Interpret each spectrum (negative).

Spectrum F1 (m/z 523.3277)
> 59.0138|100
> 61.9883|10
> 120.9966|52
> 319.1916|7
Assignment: Fragments: 319.1916 C19H27O4-, 59.0138 C2H3O2-. Best ion formula, uncertain: C29H47O8-. Energy setting: 27.5.

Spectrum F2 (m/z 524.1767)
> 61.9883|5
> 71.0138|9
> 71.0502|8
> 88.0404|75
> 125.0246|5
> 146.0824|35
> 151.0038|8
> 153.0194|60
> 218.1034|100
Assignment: Formula candidates: C24H30NO12- (score 0.63, explains 96%). Top candidate: [M-H]- of C24H31NO12. Under C24H30NO12-: peaks explained: 218.1034 C9H16NO5-, 153.0194 C7H5O4-, 88.0404 C3H6NO2-. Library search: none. Energy setting: 27.5.

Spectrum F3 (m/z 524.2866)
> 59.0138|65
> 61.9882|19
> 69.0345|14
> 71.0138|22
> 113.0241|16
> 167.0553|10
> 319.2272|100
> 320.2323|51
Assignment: By mass alone: 113.0241 C5H5O3-, 71.0138 C3H3O2-, 69.0345 C4H5O-, 59.0138 C2H3O2-. No confident formula. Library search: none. Energy setting: 27.5.

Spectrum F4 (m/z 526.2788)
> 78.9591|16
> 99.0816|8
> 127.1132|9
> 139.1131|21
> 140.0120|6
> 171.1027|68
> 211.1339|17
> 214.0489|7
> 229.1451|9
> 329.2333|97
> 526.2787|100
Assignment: Formula candidates: C23H45NO10P- (score 0.82, explains 98%). Top candidate: [M-H]- of C23H46NO10P. Under C23H45NO10P-: assigned ions: 329.2333 C18H33O5-, 211.1339 C12H19O3-, 171.1027 C9H15O3-, 139.1131 C9H15O-, 127.1132 C8H15O-, 78.9591 O3P-. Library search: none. Energy setting: 27.5.

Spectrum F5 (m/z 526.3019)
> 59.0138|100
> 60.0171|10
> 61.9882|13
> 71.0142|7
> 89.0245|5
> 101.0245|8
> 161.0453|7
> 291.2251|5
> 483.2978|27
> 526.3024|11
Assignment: Precursor loses HNCO to 483.2978. Assigned ions: 483.2978 C26H43O8-, 161.0453 C6H9O5-, 101.0245 C4H5O3-, 59.0138 C2H3O2-. Best ion formula, uncertain: C27H44NO9-. Energy setting: 27.5.

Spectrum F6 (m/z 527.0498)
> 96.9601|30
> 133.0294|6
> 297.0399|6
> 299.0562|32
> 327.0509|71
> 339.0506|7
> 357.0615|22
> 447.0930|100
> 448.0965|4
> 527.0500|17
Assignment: Precursor loses SO3 to 447.0930. Fragments: 447.0930 C21H19O11-, 327.0509 C17H11O7-. Tentatively Orientin 7-O-sulfate, O=c1cc(-c2ccc(O)c(O)c2)oc2c(C3OC(CO)C(O)C(O)C3O)c(OS(=O)(=O)O)cc(O)c12 or a related isomer (C21H20O14S, [M-H]-). Likely class: Flavonoids. Energy setting: 27.5.
Ranked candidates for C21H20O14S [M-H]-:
0.29 O=c1cc(-c2ccc(O)c(O)c2)oc2cc(O)c(C3OC(COS(=O)(=O)O)C(O)C(O)C3O)c(O)c12
0.05 Orientin 7-O-sulfate, O=c1cc(-c2ccc(O)c(O)c2)oc2c(C3OC(CO)C(O)C(O)C3O)c(OS(=O)(=O)O)cc(O)c12
0.03 O=c1cc(-c2ccc(O)c(O)c2)oc2cc(O)c(C3OC(CO)C(O)C(OS(=O)(=O)O)C3O)c(O)c12 (in silico)
0.03 O=c1cc(-c2ccc(O)c(O)c2)oc2c(C3OC(CO)C(O)C(OS(=O)(=O)O)C3O)c(O)cc(O)c12 (in silico)
0.60 not listed

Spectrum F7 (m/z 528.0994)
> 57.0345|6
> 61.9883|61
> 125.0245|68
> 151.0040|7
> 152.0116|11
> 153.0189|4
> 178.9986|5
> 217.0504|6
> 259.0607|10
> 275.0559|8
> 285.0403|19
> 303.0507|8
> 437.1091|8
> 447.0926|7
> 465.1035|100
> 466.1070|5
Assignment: By mass alone: 125.0245 C6H5O3-, 57.0345 C3H5O-. No confident formula. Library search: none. Energy setting: 27.5.

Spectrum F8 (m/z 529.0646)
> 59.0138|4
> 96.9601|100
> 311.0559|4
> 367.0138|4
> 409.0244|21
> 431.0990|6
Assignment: Formula candidates: C21H21O14S- (score 0.38, explains 89%). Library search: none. Energy setting: 27.5.

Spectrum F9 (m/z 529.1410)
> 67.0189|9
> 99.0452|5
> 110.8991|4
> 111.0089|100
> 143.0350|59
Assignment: By mass alone: 143.0350 C6H7O4-, 111.0089 C5H3O3-, 99.0452 C5H7O2-, 67.0189 C4H3O-. Formula candidates: C23H31O10P2- (score 0.23, explains 88%). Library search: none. Energy setting: 27.5.

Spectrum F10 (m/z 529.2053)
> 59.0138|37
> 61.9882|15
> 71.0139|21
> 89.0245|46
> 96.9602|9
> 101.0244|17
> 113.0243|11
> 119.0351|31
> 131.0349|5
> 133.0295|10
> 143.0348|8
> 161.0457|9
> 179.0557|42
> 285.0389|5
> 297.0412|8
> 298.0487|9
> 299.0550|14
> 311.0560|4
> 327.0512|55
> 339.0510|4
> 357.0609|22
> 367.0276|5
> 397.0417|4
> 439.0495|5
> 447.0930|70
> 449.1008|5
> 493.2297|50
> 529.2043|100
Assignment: Precursor loses HCl to 493.2297. By mass alone: 119.0351 C4H7O4-, 101.0244 C4H5O3-, 89.0245 C3H5O3-, 71.0139 C3H3O2-, 59.0138 C2H3O2-. No confident formula. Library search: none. Energy setting: 27.5.

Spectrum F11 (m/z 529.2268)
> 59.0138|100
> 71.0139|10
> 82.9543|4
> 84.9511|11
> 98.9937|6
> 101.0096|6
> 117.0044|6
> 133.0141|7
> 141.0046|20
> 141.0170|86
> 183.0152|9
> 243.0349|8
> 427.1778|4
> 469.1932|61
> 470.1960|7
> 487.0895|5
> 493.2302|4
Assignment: By mass alone: 71.0139 C3H3O2-, 59.0138 C2H3O2-. No confident formula. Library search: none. Energy setting: 27.5.

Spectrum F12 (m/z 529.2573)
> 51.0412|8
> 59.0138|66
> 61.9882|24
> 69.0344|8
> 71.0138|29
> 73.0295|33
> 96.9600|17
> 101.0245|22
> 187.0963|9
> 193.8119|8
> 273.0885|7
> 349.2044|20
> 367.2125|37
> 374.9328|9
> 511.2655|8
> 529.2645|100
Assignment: By mass alone: 101.0245 C4H5O3-, 73.0295 C3H5O2-, 71.0138 C3H3O2-, 69.0344 C4H5O-, 59.0138 C2H3O2-. No confident formula. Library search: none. Energy setting: 27.5.

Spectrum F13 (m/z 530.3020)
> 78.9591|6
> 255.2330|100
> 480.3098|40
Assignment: Probably LPC 16:0, C24H50NO7P, as [M+Cl]-. Energy setting: 27.5.

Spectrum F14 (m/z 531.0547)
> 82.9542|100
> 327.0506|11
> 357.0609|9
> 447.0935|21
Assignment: Formula candidates: C21H20ClO14- (score 0.10, explains 85%). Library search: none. Energy setting: 27.5.

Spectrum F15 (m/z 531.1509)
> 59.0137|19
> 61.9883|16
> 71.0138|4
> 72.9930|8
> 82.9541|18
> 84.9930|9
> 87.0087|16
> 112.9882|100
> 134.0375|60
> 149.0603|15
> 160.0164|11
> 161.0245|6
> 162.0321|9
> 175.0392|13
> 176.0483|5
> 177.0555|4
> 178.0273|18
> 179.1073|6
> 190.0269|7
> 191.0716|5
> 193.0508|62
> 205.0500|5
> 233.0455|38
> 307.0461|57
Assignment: Main product ions: 307.0461 C14H11O8-, 193.0508 C10H9O4-, 112.9882 C4HO4-. Best ion formula, uncertain: C26H27O12-. Energy setting: 27.5.

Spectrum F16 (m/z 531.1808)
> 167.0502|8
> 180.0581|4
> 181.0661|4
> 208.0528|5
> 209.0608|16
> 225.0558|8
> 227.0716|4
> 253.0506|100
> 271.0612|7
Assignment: Formula candidates: C34H27O6- (score 0.68, explains 97%); C26H31N2O8S- (score 0.16, explains 97%). Top candidate: [M-H]- of C34H28O6. Under C34H27O6-: fragments: 253.0506 C15H9O4-, 209.0608 C14H9O2-, 167.0502 C12H7O-. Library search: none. Energy setting: 27.5.

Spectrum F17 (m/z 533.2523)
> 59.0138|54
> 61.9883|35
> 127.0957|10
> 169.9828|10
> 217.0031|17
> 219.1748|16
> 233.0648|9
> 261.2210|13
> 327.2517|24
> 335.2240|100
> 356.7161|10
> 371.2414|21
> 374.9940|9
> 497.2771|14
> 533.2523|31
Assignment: Precursor loses HCl to 497.2771. Main product ions: 335.2240 C20H31O4-, 59.0138 C2H3O2-. Best ion formula, uncertain: C26H42ClO9-. Energy setting: 27.5.

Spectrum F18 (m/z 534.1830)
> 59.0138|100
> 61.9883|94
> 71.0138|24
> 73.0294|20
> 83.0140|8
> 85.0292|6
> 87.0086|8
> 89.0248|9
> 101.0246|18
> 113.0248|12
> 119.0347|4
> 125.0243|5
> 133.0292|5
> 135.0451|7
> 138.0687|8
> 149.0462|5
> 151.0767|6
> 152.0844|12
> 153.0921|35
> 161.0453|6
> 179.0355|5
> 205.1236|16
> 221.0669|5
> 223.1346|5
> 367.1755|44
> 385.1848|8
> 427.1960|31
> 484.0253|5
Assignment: By mass alone: 113.0248 C5H5O3-, 101.0246 C4H5O3-, 73.0294 C3H5O2-, 71.0138 C3H3O2-, 59.0138 C2H3O2-. No confident formula. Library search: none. Energy setting: 27.5.

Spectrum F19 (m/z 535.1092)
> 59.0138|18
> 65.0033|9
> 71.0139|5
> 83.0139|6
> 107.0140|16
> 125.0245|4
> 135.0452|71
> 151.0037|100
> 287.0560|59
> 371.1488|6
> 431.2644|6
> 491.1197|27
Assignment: Precursor loses CO2 to 491.1197. Main product ions: 491.1197 C23H23O12-, 287.0560 C15H11O6-, 135.0452 C8H7O2-. Tentatively O=C(O)CC(=O)OCC1OC(Oc2cc(O)c3c(c2)OC(c2ccc(O)c(O)c2)CC3=O)C(O)C(O)C1O or a related isomer (C24H24O14, [M-H]-). Likely class: Flavonoids. Energy setting: 27.5.
Ranked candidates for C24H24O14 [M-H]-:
0.32 O=C(O)CC(=O)OCC1OC(Oc2cc(O)c3c(c2)OC(c2ccc(O)c(O)c2)CC3=O)C(O)C(O)C1O
0.06 O=C(O)CC(=O)OCC1OC(Oc2cc(C3CC(=O)c4c(O)cc(O)cc4O3)ccc2O)C(O)C(O)C1O (in silico)
0.62 not listed

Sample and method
Source given for the study: Sagittaria trifolia
Instrument: Q Exactive
Title: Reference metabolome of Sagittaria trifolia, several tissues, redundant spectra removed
